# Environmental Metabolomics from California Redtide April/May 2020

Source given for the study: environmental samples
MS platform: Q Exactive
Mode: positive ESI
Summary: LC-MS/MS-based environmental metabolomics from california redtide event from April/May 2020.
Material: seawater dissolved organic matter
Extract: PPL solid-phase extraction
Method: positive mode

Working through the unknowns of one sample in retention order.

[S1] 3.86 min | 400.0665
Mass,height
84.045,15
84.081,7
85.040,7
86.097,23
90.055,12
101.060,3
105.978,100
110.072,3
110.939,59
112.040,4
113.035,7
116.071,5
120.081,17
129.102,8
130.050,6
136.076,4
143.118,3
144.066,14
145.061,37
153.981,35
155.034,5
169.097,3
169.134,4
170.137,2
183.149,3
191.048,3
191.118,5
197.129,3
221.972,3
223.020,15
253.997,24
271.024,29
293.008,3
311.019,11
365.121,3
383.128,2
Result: Neutral losses: C5H7NO3 to 271.024. Ion C12H22N3O6S3+, likely [M+H]+ of C12H21N3O6S3; structure open.

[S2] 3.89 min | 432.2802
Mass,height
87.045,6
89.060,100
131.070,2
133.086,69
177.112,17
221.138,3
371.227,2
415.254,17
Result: Neutral losses: NH3 to 415.254. Peaks explained: 415.254 C18H39O10+, 177.112 C8H17O4+, 89.060 C4H9O2+, 87.045 C4H7O2+. [M+NH4]+ of C18H38O10; best candidate, uncertain: Nonaethylene glycol, OCCOCCOCCOCCOCCOCCOCCOCCOCCO. Class: Organooxygen compounds.
Ranked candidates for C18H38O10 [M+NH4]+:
  Nonaethylene glycol, OCCOCCOCCOCCOCCOCCOCCOCCOCCO 0.56
  something else 0.44

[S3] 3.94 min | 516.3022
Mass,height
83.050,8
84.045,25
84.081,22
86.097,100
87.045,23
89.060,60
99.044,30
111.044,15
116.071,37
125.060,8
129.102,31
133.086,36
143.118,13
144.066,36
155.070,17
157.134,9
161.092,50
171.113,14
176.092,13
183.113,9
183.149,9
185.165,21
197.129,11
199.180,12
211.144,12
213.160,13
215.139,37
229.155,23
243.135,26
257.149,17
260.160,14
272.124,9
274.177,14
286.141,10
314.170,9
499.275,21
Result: Ion C23H42N5O8+, likely [M+H]+ of C23H41N5O8; structure open. A better scan would help confirm this.

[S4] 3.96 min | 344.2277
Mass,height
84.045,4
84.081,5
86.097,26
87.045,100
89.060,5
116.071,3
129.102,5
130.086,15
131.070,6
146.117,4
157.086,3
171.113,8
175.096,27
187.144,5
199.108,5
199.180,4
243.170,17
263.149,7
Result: Ion formula probably C14H34NO8+. This ion alone may not settle the call.

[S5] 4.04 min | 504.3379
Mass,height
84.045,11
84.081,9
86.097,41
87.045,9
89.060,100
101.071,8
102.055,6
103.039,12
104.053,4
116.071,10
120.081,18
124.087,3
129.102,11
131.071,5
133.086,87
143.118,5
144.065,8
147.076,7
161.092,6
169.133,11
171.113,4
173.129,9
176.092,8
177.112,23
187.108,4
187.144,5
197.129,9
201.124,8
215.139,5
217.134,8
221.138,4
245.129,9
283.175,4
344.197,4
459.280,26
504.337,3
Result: Neutral losses: C2H7N to 459.280. Fragment formulas: 459.280 C20H43O11+, 89.060 C4H9O2+. Ion formula probably C22H50NO11+.

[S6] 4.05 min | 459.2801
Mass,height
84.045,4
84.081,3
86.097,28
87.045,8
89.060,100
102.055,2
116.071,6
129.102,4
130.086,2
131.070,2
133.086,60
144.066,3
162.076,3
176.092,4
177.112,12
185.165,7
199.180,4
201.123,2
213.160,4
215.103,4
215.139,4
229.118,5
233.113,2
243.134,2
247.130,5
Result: By mass alone: 116.071 C5H10NO2+, 89.060 C4H9O2+. Commonly read as 89.060 (polyethylene glycol unit), though other structures fit. No confident formula. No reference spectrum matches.

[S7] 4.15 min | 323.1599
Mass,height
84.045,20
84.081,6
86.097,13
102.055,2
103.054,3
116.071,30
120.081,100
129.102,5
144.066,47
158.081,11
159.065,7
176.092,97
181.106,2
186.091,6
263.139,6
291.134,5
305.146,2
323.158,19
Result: Neutral losses: C8H13NO5 to 120.081. Main product ions: 176.092 C7H14NO4+, 144.066 C6H10NO3+, 120.081 C8H10N+. [M+H]+ of C16H22N2O5; probably COC(=O)CCC(NC(=O)C(N)Cc1ccccc1)C(=O)OC or a near isomer.
Ranked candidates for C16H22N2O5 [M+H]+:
  COC(=O)CCC(NC(=O)C(N)Cc1ccccc1)C(=O)OC 0.72
  something else 0.28

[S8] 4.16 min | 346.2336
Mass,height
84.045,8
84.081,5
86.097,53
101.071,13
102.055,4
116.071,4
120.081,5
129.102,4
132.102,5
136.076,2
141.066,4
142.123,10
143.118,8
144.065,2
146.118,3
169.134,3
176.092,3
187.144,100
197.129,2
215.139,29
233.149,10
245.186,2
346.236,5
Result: Fragments: 187.144 C9H19N2O2+, 86.097 C5H12N+. Tentatively Thr-Ile-Leu, CCC(C)C(NC(=O)C(N)C(C)O)C(=O)NC(CC(C)C)C(=O)O or a related isomer (C16H31N3O5, [M+H]+). Class: Polypeptides.
Ranked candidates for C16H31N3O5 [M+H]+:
  Thr-Ile-Leu, CCC(C)C(NC(=O)C(N)C(C)O)C(=O)NC(CC(C)C)C(=O)O 0.08
  Thr-Ile-Ile, CCC(C)C(NC(=O)C(NC(=O)C(N)C(C)O)C(C)CC)C(=O)O 0.05
  Thr-Leu-Leu, CC(C)CC(NC(=O)C(CC(C)C)NC(=O)C(N)C(C)O)C(=O)O 0.05
  Thr-Leu-Ile, CCC(C)C(NC(=O)C(CC(C)C)NC(=O)C(N)C(C)O)C(=O)O 0.04
  something else 0.78

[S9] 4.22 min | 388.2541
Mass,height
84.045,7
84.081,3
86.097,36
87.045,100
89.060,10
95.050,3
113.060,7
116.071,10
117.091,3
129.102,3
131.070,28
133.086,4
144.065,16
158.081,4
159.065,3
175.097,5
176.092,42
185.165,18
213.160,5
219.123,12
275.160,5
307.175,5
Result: The ion is C16H38NO9+. Class: Organooxygen compounds. A better scan would help confirm this.

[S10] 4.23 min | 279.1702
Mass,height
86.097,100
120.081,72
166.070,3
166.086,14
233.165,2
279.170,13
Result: Main product ions: 166.086 C9H12NO2+, 120.081 C8H10N+, 86.097 C5H12N+. Tentatively H-Leu-Phe-OH, CC(C)CC(N)C(=O)NC(Cc1ccccc1)C(=O)O or a related isomer (C15H22N2O3, [M+H]+). Class: Carboxylic acids and derivatives.
Ranked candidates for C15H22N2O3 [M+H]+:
  H-Leu-Phe-OH, CC(C)CC(N)C(=O)NC(Cc1ccccc1)C(=O)O 0.53
  H-Ile-Phe, CCC(C)C(N)C(=O)NC(Cc1ccccc1)C(=O)O 0.06
  something else 0.41

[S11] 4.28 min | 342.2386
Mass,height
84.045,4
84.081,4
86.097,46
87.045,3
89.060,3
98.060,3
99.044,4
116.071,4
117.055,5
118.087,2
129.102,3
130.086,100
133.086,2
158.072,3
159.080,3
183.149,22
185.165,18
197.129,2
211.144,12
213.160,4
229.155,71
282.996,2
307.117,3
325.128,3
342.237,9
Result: Fragments: 229.155 C11H21N2O3+, 183.149 C10H19N2O+, 130.086 C6H12NO2+, 86.097 C5H12N+. Tentatively Leu-Ile-Pro, CCC(C)C(NC(=O)C(N)CC(C)C)C(=O)N1CCCC1C(=O)O or a related isomer (C17H31N3O4, [M+H]+). Class: Carboxylic acids and derivatives.

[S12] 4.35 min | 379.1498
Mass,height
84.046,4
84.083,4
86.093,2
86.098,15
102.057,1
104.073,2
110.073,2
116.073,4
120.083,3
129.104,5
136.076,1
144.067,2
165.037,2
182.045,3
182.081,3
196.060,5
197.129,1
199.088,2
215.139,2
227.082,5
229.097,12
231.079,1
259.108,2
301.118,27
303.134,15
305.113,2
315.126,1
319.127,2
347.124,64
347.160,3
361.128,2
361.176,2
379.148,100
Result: Neutral losses: CH4O to 347.124. Ranked ion formulas (unconfirmed): C18H23N2O7+ (57% of fragment height). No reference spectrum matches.

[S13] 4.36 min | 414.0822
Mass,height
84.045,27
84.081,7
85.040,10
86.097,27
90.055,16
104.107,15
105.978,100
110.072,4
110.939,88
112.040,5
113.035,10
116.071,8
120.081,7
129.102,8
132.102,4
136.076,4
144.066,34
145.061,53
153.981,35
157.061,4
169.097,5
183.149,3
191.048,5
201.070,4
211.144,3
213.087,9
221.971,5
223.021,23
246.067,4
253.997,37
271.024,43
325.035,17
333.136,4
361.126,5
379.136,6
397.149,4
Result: Assigned ions: 271.024 C7H15N2O3S3+, 253.997 C7H12NO3S3+, 153.981 C2H4NO5S+, 145.061 C5H9N2O3+, 144.066 C6H10NO3+, 105.978 C2H4NS2+. Ion C13H24N3O6S3+, likely [M+H]+ of C13H23N3O6S3; structure open.
Ranked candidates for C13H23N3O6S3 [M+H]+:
  COC(=O)CNC(=O)C(CSSSC)NC(=O)CCC(N)C(=O)OC (in silico) 0.14
  something else 0.86

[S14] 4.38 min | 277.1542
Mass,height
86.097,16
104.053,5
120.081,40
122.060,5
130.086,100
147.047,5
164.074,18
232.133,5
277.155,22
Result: Main product ions: 232.133 C14H18NO2+, 130.086 C6H12NO2+, 120.081 C8H10N+, 86.097 C5H12N+. Ion C15H21N2O3+, likely [M+H]+ of C15H20N2O3; structure open.

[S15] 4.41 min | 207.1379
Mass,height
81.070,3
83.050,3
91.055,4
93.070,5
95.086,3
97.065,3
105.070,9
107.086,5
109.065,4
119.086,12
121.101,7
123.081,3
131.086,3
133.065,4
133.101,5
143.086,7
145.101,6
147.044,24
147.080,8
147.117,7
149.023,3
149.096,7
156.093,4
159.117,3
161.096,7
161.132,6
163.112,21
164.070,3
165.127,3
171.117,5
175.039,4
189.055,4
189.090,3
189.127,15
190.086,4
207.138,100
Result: Neutral losses: H2O to 189.127, CH2O2 to 161.132, C2H6O to 161.096, C2H4O2 to 147.117. Main product ions: 189.127 C13H17O+, 163.112 C11H15O+, 119.086 C9H11+, 105.070 C8H9+. The ion is C13H19O2+.

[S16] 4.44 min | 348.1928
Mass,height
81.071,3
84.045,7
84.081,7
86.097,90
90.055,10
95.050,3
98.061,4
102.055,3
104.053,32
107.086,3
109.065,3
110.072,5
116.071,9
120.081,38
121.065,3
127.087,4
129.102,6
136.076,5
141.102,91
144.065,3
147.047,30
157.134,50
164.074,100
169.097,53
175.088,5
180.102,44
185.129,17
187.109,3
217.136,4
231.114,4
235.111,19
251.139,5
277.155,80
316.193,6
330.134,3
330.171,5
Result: Ion formula probably C18H26N3O4+. A better scan would help confirm this.
